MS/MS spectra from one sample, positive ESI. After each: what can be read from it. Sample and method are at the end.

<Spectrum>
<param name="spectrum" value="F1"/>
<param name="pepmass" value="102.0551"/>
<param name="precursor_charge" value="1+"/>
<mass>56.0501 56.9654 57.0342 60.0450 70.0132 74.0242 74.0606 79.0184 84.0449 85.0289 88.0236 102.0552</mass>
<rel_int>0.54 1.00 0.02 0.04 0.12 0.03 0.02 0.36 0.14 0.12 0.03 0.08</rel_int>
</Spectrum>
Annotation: Tentative composition C4H8NO2+. May be an in-source fragment. Some main peaks are unassigned, so the spectrum may be mixed. Observed at 2.0 min.

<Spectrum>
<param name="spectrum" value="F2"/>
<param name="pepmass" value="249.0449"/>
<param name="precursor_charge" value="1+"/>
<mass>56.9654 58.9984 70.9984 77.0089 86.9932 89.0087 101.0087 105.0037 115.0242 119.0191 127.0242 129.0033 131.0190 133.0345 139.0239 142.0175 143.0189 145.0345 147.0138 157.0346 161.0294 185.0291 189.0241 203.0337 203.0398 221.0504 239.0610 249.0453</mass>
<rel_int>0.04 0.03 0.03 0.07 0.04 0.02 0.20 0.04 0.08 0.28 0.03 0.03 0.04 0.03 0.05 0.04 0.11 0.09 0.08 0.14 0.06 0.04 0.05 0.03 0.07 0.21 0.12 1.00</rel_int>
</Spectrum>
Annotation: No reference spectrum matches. No confident formula. Precursor loses CO to 221.0504, CH2O2 to 203.0398, C2H4O2 to 189.0241, CH2O2 + H2O to 185.0291. Observed at 2.0 min.

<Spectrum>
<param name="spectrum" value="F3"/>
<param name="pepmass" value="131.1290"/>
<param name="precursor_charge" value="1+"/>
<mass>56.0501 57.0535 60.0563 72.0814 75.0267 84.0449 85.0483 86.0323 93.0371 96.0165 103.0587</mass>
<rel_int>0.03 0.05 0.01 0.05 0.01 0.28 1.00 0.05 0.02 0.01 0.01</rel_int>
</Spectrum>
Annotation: Ion formula C5H15N4+; adduct and structure open. Some main peaks are unassigned, so the spectrum may be mixed. Observed at 2.0 min.

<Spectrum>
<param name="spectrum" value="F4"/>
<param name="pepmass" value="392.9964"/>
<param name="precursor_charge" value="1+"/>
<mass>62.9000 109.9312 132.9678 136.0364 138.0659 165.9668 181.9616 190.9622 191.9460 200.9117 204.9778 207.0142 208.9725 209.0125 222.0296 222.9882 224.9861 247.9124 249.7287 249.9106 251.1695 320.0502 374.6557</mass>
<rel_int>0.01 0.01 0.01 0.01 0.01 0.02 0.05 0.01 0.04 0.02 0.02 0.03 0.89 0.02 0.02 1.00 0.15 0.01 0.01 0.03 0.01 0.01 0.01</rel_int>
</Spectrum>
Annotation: Likely inorganic or metal-containing ion. Observed at 2.1 min.

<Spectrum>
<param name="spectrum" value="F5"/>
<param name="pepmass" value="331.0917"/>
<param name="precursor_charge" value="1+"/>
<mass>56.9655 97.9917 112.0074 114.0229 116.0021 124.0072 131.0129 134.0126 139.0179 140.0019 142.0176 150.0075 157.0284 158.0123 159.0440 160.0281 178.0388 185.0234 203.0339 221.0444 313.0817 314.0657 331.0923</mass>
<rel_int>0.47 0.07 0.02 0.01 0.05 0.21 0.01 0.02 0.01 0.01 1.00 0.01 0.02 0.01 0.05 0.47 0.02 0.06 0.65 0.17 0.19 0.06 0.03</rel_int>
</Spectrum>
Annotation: Probably not a sample metabolite as such: calcium adduct ion, CaC10H19N4O6+. Observed at 2.1 min.

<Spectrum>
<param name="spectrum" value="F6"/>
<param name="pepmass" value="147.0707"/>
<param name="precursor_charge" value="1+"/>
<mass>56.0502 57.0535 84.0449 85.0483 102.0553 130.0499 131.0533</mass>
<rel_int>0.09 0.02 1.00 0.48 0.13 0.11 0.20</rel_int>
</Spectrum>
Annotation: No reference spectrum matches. No confident formula. Small ions: 56.0502 C3H6N+. Observed at 2.1 min.

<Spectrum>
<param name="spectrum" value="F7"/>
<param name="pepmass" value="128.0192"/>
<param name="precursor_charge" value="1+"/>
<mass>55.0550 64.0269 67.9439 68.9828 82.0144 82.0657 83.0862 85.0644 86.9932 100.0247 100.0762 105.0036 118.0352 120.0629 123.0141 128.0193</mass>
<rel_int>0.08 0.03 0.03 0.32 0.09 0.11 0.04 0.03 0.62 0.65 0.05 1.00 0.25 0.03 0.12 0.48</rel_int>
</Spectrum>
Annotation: Probably not a sample metabolite as such: magnesium adduct ion, MgC3H6NO3+. Observed at 2.1 min.

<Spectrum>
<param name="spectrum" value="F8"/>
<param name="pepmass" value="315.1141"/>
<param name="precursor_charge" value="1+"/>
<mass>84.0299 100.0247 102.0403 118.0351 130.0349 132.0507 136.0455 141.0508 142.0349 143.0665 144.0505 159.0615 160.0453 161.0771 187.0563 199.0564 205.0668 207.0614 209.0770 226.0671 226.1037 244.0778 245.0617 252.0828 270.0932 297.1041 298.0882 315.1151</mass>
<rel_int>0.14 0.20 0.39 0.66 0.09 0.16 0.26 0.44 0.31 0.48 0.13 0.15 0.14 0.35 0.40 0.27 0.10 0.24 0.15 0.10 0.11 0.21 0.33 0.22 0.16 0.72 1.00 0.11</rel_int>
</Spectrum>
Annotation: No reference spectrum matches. No confident formula. Precursor loses NH3 to 298.0882, H2O to 297.1041, CH3NO to 270.0932. Observed at 2.1 min.

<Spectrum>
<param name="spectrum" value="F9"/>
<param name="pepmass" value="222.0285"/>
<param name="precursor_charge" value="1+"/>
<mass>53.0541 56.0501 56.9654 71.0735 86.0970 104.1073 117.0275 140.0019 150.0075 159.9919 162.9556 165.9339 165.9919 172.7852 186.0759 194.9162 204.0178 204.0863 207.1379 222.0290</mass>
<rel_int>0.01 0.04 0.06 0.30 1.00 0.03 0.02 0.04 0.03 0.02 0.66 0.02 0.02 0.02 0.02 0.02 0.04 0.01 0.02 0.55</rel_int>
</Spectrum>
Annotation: Tentatively Phosphocholine, C[N+](C)(C)CCOP(=O)([O-])O (C5H14NO4P, [M+K]+). Observed at 2.1 min.
Structure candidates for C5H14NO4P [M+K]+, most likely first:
- Phosphocholine, C[N+](C)(C)CCOP(=O)([O-])O 0.57
- something else 0.43
Peaks:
- 222.0290: C5H14KNO4P+ precursor
- 162.9556: C2H5KO4P+ loss of C3H9N
- 86.0970: C5H12N+

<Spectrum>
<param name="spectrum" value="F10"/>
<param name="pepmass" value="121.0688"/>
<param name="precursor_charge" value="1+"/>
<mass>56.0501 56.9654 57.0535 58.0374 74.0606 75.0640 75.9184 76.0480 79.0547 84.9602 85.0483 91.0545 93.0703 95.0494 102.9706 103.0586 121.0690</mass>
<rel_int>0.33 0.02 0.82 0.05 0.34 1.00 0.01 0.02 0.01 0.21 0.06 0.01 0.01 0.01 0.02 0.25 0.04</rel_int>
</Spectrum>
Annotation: Ion formula C4H10NO3+; adduct and structure open. The selected precursor is its M+1 isotope peak. Observed at 2.1 min.

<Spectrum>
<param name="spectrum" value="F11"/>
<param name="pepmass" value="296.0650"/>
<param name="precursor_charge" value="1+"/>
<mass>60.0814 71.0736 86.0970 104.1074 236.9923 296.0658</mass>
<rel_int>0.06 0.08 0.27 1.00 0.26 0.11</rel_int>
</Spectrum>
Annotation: Tentatively Glycero-3-phosphocholine, C[N+](C)(C)CCOP(=O)([O-])OCC(O)CO (C8H20NO6P, [M+K]+). Observed at 2.1 min.
Structure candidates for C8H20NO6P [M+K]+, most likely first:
- Glycero-3-phosphocholine, C[N+](C)(C)CCOP(=O)([O-])OCC(O)CO 0.63
- something else 0.37
Peaks:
- 296.0658: C8H20KNO6P+ precursor
- 236.9923: C5H11KO6P+ loss of C3H9N
- 104.1074: C5H14NO+
- 86.0970: C5H12N+
- 60.0814: C3H10N+

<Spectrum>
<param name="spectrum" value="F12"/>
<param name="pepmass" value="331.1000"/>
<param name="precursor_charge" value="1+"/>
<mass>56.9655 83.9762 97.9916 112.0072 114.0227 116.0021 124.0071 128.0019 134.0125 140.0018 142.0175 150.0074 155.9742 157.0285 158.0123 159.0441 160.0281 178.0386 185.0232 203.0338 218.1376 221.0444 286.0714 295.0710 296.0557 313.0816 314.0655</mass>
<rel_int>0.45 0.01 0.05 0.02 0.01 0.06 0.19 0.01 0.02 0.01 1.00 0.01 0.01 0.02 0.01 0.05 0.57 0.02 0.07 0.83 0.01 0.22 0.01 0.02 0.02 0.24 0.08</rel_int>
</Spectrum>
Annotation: Tentative composition C10H20KN4O6+. Another ion of the same compound would help confirm this. Observed at 2.1 min.
Peaks:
- 221.0444: C7H10KN4O2+
- 203.0338: C7H8KN4O+
- 185.0232: C7H6KN4+
- 160.0281: C6H7KN3+

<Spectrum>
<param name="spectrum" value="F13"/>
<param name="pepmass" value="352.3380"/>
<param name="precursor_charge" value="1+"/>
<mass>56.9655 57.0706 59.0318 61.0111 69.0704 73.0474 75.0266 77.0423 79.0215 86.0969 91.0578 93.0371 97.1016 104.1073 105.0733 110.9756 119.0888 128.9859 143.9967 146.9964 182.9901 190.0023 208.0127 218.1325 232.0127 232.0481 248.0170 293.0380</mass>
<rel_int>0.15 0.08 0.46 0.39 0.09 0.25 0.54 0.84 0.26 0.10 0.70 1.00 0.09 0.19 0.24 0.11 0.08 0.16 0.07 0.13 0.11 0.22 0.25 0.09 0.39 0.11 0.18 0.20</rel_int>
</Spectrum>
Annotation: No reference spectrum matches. No confident formula. Small ions: 104.1073 C5H14NO+, 97.1016 C7H13+, 86.0969 C5H12N+, 69.0704 C5H9+, 57.0706 C4H9+. Observed at 2.1 min.

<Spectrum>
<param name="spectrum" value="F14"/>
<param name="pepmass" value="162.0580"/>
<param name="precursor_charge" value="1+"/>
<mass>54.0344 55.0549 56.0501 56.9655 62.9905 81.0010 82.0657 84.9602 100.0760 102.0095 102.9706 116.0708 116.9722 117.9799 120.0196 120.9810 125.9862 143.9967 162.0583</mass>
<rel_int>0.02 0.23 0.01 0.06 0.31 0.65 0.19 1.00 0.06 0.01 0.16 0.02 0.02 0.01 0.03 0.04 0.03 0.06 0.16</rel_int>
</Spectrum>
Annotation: Tentative composition C6H12NO2S+. Observed at 2.1 min.
Structure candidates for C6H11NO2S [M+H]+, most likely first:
- 5-methylsulfonylpentanenitrile, CS(=O)(=O)CCCCC#N 0.15
- 3-methyl-3-methylsulfonylbutanenitrile, CC(C)(CC#N)S(C)(=O)=O 0.04
- 3-methylsulfonylpentanenitrile, CCC(CC#N)S(C)(=O)=O 0.04
- something else 0.77
Peaks:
- 162.0583: C6H12NO2S+ precursor
- 100.0760: C5H10NO+ loss of CH2OS
- 82.0657: C5H8N+ loss of CH4O2S
- 81.0010: CH5O2S+ loss of C5H7N
- 62.9905: CH3OS+ loss of C5H9NO
- 55.0549: C4H7+

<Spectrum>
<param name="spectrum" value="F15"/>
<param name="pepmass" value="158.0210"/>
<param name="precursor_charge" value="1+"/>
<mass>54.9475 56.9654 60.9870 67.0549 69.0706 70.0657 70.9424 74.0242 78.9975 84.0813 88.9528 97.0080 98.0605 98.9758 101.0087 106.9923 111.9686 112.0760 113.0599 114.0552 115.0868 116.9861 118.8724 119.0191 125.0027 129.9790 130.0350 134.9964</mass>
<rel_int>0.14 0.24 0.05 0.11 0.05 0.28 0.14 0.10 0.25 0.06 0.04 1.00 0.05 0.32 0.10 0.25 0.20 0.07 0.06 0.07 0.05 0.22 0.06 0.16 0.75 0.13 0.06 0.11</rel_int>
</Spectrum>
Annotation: Tentative composition C4H9KNO3+. Another ion of the same compound would help confirm this. Some main peaks are unassigned, so the spectrum may be mixed. Observed at 2.1 min.

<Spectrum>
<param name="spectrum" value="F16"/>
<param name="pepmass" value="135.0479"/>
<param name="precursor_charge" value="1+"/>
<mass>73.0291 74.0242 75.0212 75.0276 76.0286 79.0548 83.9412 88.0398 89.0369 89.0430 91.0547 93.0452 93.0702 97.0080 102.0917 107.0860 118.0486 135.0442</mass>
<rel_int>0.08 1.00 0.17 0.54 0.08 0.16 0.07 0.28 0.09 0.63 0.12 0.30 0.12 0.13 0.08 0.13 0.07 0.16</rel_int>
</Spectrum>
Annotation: Ion formula C4H8NO4+; adduct and structure open. The selected precursor is its M+1 isotope peak. Observed at 2.1 min.

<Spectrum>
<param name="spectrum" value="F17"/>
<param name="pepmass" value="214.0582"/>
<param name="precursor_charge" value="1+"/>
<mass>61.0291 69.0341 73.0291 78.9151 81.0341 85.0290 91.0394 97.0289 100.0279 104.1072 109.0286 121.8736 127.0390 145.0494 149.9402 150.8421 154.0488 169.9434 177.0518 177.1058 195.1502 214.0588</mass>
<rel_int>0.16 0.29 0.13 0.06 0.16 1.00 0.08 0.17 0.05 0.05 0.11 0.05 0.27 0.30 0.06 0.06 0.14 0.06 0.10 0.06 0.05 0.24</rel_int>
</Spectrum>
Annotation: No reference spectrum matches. No confident formula. Small ions: 109.0286 C6H5O2+, 97.0289 C5H5O2+, 91.0394 C3H7O3+, 85.0290 C4H5O2+, 81.0341 C5H5O+, 73.0291 C3H5O2+, 69.0341 C4H5O+, 61.0291 C2H5O2+. Observed at 2.1 min.

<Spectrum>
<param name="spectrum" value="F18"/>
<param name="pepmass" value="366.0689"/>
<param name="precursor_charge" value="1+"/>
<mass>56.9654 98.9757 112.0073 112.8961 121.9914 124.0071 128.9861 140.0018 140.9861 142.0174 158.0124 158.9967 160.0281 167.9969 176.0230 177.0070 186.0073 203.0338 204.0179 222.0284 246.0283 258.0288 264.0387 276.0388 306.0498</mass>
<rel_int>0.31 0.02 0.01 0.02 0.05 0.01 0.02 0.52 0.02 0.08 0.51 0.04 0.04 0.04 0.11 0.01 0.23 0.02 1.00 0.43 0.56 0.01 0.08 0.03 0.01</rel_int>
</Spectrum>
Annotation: Likely metal adduct ion. Observed at 2.2 min.

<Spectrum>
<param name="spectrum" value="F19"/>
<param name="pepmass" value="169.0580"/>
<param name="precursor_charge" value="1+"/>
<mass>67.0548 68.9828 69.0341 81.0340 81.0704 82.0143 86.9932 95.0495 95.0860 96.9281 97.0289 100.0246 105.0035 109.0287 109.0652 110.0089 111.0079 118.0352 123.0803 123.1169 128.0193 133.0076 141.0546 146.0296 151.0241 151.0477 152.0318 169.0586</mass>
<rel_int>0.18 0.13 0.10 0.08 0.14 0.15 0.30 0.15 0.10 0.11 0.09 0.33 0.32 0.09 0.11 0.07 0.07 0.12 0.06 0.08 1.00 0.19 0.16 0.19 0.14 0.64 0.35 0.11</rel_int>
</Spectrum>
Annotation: [M+Na]+ of C5H10N2O3; a weak lead is Glutamine, NC(=O)CCC(N)C(=O)O or something close to it. Observed at 2.2 min.
Structure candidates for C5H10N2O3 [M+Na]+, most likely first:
- Glutamine, NC(=O)CCC(N)C(=O)O 0.28
- Isoglutamine, NC(=O)C(N)CCC(=O)O 0.04
- something else 0.68
Peaks:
- 169.0586: C5H10N2NaO3+ precursor
- 152.0318: C5H7NNaO3+ loss of NH3
- 151.0477: C5H8N2NaO2+ loss of H2O
- 97.0289: C5H5O2+ loss of H5N2NaO
- 81.0340: C5H5O+ loss of H5N2NaO2
- 69.0341: C4H5O+
- 67.0548: C5H7+

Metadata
Organism: Arabidopsis thaliana
MS platform: Q Exactive
Preparation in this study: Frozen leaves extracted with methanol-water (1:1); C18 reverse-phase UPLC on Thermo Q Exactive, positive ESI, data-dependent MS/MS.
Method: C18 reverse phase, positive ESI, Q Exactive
Time: 3 h after wounding
Setting: far-red enriched light
Material: leaves
Treatment: wounding
Genotype: sulfotransferase 2a mutant
Extract: methanol-water (1:1)
Title: Athaliana WT mutant 0-6h positive mode
Accession: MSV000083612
